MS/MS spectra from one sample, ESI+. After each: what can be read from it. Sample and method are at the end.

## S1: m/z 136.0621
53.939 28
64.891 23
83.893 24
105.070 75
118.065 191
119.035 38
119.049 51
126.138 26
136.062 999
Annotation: The ion is C5H6N5+. Observed at 4.1 min.

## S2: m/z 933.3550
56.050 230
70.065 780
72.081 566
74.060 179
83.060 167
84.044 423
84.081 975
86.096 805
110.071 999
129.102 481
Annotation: Fragments with one fitting formula: 110.071 C5H8N3+, 86.096 C5H12N+, 84.081 C5H10N+, 84.044 C4H6NO+, 83.060 C4H7N2+, 74.060 C3H8NO+, 72.081 C4H10N+, 70.065 C4H8N+, 56.050 C3H6N+. Observed at 4.1 min.

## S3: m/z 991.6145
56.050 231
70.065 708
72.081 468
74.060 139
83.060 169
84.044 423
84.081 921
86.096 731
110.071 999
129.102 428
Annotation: Fragments with one fitting formula: 110.071 C5H8N3+, 86.096 C5H12N+, 84.081 C5H10N+, 84.044 C4H6NO+, 83.060 C4H7N2+, 74.060 C3H8NO+, 72.081 C4H10N+, 70.065 C4H8N+, 56.050 C3H6N+. Observed at 4.1 min.

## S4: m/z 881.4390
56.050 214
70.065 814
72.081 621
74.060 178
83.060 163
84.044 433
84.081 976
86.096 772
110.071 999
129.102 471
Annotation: Fragments with one fitting formula: 110.071 C5H8N3+, 86.096 C5H12N+, 84.081 C5H10N+, 84.044 C4H6NO+, 83.060 C4H7N2+, 74.060 C3H8NO+, 72.081 C4H10N+, 70.065 C4H8N+, 56.050 C3H6N+. Observed at 4.1 min.

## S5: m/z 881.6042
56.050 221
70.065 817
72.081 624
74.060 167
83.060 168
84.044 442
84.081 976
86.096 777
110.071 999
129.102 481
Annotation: Ion formula probably C44H81N8O10+. Another ion of the same compound would help confirm this. Confidence 0.73. Observed at 4.1 min.
Peak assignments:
  56.050 C3H6N+
  70.065 C4H8N+
  72.081 C4H10N+
  74.060 C3H8NO+
  83.060 C4H7N2+
  84.044 C4H6NO+
  84.081 C5H10N+
  86.096 C5H12N+
  110.071 C5H8N3+

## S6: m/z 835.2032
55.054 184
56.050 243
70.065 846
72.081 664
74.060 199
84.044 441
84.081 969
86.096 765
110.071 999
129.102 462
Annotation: Fragments with one fitting formula: 110.071 C5H8N3+, 86.096 C5H12N+, 84.081 C5H10N+, 84.044 C4H6NO+, 74.060 C3H8NO+, 72.081 C4H10N+, 70.065 C4H8N+, 56.050 C3H6N+, 55.054 C4H7+. Observed at 4.1 min.

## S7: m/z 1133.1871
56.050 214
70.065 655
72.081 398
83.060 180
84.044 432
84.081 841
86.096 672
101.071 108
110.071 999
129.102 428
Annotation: Fragments with one fitting formula: 110.071 C5H8N3+, 101.071 C4H9N2O+, 86.096 C5H12N+, 84.081 C5H10N+, 84.044 C4H6NO+, 83.060 C4H7N2+, 72.081 C4H10N+, 70.065 C4H8N+, 56.050 C3H6N+. Observed at 4.1 min.

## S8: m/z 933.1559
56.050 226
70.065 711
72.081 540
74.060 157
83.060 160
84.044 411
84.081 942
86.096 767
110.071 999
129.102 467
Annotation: Fragments with one fitting formula: 110.071 C5H8N3+, 86.096 C5H12N+, 84.081 C5H10N+, 84.044 C4H6NO+, 83.060 C4H7N2+, 74.060 C3H8NO+, 72.081 C4H10N+, 70.065 C4H8N+, 56.050 C3H6N+. Observed at 4.1 min.

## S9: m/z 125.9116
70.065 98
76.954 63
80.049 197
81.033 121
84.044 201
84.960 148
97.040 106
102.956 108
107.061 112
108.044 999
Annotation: Not annotated. Observed at 4.1 min.

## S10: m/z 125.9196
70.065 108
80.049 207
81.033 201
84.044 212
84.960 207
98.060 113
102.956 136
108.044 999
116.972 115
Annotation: No annotation. Observed at 4.1 min.

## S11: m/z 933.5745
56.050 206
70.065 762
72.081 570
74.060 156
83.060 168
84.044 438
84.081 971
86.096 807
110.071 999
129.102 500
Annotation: Fragments with one fitting formula: 110.071 C5H8N3+, 86.096 C5H12N+, 84.081 C5H10N+, 84.044 C4H6NO+, 83.060 C4H7N2+, 74.060 C3H8NO+, 72.081 C4H10N+, 70.065 C4H8N+, 56.050 C3H6N+. Observed at 4.1 min.

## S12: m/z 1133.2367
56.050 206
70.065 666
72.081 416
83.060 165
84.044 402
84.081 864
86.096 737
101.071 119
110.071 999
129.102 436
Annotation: Fragments with one fitting formula: 110.071 C5H8N3+, 101.071 C4H9N2O+, 86.096 C5H12N+, 84.081 C5H10N+, 84.044 C4H6NO+, 83.060 C4H7N2+, 72.081 C4H10N+, 70.065 C4H8N+, 56.050 C3H6N+. Observed at 4.1 min.

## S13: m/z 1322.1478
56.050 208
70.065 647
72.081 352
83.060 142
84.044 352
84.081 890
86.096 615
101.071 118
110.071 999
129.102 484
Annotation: Fragments with one fitting formula: 110.071 C5H8N3+, 101.071 C4H9N2O+, 86.096 C5H12N+, 84.081 C5H10N+, 84.044 C4H6NO+, 83.060 C4H7N2+, 72.081 C4H10N+, 70.065 C4H8N+, 56.050 C3H6N+. Observed at 4.1 min.

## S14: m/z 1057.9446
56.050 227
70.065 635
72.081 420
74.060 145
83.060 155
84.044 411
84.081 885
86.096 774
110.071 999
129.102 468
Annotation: Fragments with one fitting formula: 110.071 C5H8N3+, 86.096 C5H12N+, 84.081 C5H10N+, 84.044 C4H6NO+, 83.060 C4H7N2+, 74.060 C3H8NO+, 72.081 C4H10N+, 70.065 C4H8N+, 56.050 C3H6N+. Observed at 4.1 min.

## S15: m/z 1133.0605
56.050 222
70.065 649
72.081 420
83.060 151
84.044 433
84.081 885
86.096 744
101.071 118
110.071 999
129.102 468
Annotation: Fragments with one fitting formula: 110.071 C5H8N3+, 101.071 C4H9N2O+, 86.096 C5H12N+, 84.081 C5H10N+, 84.044 C4H6NO+, 83.060 C4H7N2+, 72.081 C4H10N+, 70.065 C4H8N+, 56.050 C3H6N+. Observed at 4.1 min.

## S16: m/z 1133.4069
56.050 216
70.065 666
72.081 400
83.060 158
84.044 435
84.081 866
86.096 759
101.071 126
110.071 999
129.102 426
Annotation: Fragments with one fitting formula: 110.071 C5H8N3+, 101.071 C4H9N2O+, 86.096 C5H12N+, 84.081 C5H10N+, 84.044 C4H6NO+, 83.060 C4H7N2+, 72.081 C4H10N+, 70.065 C4H8N+, 56.050 C3H6N+. Observed at 4.1 min.

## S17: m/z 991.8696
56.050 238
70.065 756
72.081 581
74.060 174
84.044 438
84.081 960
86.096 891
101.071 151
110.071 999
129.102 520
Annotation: Fragments with one fitting formula: 110.071 C5H8N3+, 101.071 C4H9N2O+, 86.096 C5H12N+, 84.081 C5H10N+, 84.044 C4H6NO+, 74.060 C3H8NO+, 72.081 C4H10N+, 70.065 C4H8N+, 56.050 C3H6N+. Observed at 4.1 min.

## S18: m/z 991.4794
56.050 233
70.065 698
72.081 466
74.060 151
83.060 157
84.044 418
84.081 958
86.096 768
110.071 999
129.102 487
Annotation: Ion formula probably C54H67N6O12+. Another ion of the same compound would help confirm this. Confidence 0.51. Observed at 4.1 min.
Peak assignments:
  56.050 C3H6N+
  70.065 C4H8N+
  72.081 C4H10N+
  74.060 C3H8NO+
  83.060 C4H7N2+
  84.044 C4H6NO+
  84.081 C5H10N+
  86.096 C5H12N+
  110.071 C5H8N3+

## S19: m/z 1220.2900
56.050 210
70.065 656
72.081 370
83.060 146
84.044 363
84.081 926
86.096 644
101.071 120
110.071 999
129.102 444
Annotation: Fragments with one fitting formula: 110.071 C5H8N3+, 101.071 C4H9N2O+, 86.096 C5H12N+, 84.081 C5H10N+, 84.044 C4H6NO+, 83.060 C4H7N2+, 72.081 C4H10N+, 70.065 C4H8N+, 56.050 C3H6N+. Observed at 4.1 min.

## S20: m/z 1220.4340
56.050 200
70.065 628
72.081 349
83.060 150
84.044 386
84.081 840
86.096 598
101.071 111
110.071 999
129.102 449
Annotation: Fragments with one fitting formula: 110.071 C5H8N3+, 101.071 C4H9N2O+, 86.096 C5H12N+, 84.081 C5H10N+, 84.044 C4H6NO+, 83.060 C4H7N2+, 72.081 C4H10N+, 70.065 C4H8N+, 56.050 C3H6N+. Observed at 4.1 min.

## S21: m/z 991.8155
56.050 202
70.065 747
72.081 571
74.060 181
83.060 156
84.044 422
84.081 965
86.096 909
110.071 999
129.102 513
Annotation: Fragments with one fitting formula: 110.071 C5H8N3+, 86.096 C5H12N+, 84.081 C5H10N+, 84.044 C4H6NO+, 83.060 C4H7N2+, 74.060 C3H8NO+, 72.081 C4H10N+, 70.065 C4H8N+, 56.050 C3H6N+. Observed at 4.1 min.

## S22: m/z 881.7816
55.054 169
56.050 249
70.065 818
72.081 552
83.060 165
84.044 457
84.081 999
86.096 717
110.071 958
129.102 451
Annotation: Fragments with one fitting formula: 110.071 C5H8N3+, 86.096 C5H12N+, 84.081 C5H10N+, 84.044 C4H6NO+, 83.060 C4H7N2+, 72.081 C4H10N+, 70.065 C4H8N+, 56.050 C3H6N+, 55.054 C4H7+. Observed at 4.2 min.

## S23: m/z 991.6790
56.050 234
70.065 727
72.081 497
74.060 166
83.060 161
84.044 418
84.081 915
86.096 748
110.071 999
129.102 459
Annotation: Fragments with one fitting formula: 110.071 C5H8N3+, 86.096 C5H12N+, 84.081 C5H10N+, 84.044 C4H6NO+, 83.060 C4H7N2+, 74.060 C3H8NO+, 72.081 C4H10N+, 70.065 C4H8N+, 56.050 C3H6N+. Observed at 4.2 min.

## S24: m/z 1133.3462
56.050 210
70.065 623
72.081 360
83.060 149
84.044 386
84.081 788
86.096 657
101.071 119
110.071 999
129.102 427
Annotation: Fragments with one fitting formula: 110.071 C5H8N3+, 101.071 C4H9N2O+, 86.096 C5H12N+, 84.081 C5H10N+, 84.044 C4H6NO+, 83.060 C4H7N2+, 72.081 C4H10N+, 70.065 C4H8N+, 56.050 C3H6N+. Observed at 4.2 min.

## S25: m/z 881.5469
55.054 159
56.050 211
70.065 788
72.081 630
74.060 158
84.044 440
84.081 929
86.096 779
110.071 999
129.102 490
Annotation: Fragments with one fitting formula: 110.071 C5H8N3+, 86.096 C5H12N+, 84.081 C5H10N+, 84.044 C4H6NO+, 74.060 C3H8NO+, 72.081 C4H10N+, 70.065 C4H8N+, 56.050 C3H6N+, 55.054 C4H7+. Observed at 4.2 min.

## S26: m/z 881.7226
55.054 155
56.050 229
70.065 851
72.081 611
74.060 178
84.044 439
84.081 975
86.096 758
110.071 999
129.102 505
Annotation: Fragments with one fitting formula: 110.071 C5H8N3+, 86.096 C5H12N+, 84.081 C5H10N+, 84.044 C4H6NO+, 74.060 C3H8NO+, 72.081 C4H10N+, 70.065 C4H8N+, 56.050 C3H6N+, 55.054 C4H7+. Observed at 4.2 min.

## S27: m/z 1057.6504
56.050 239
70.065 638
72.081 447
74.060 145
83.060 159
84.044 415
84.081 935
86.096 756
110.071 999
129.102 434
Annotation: Fragments with one fitting formula: 110.071 C5H8N3+, 86.096 C5H12N+, 84.081 C5H10N+, 84.044 C4H6NO+, 83.060 C4H7N2+, 74.060 C3H8NO+, 72.081 C4H10N+, 70.065 C4H8N+, 56.050 C3H6N+. Observed at 4.2 min.

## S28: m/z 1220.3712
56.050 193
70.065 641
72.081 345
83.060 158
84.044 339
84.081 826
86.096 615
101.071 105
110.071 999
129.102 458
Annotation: Fragments with one fitting formula: 110.071 C5H8N3+, 101.071 C4H9N2O+, 86.096 C5H12N+, 84.081 C5H10N+, 84.044 C4H6NO+, 83.060 C4H7N2+, 72.081 C4H10N+, 70.065 C4H8N+, 56.050 C3H6N+. Observed at 4.2 min.

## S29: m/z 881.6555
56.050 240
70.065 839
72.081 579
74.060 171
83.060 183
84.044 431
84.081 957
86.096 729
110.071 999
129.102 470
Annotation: Fragments with one fitting formula: 110.071 C5H8N3+, 86.096 C5H12N+, 84.081 C5H10N+, 84.044 C4H6NO+, 83.060 C4H7N2+, 74.060 C3H8NO+, 72.081 C4H10N+, 70.065 C4H8N+, 56.050 C3H6N+. Observed at 4.2 min.

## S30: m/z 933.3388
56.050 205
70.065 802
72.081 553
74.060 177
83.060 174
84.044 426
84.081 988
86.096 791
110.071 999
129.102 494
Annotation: Fragments with one fitting formula: 110.071 C5H8N3+, 86.096 C5H12N+, 84.081 C5H10N+, 84.044 C4H6NO+, 83.060 C4H7N2+, 74.060 C3H8NO+, 72.081 C4H10N+, 70.065 C4H8N+, 56.050 C3H6N+. Observed at 4.2 min.

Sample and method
Sample origin: Mus musculus
MS platform: Q Exactive
Extract: 70% methanol
Material: liver
Dataset: BAAT knockout mouse metabolome
Repository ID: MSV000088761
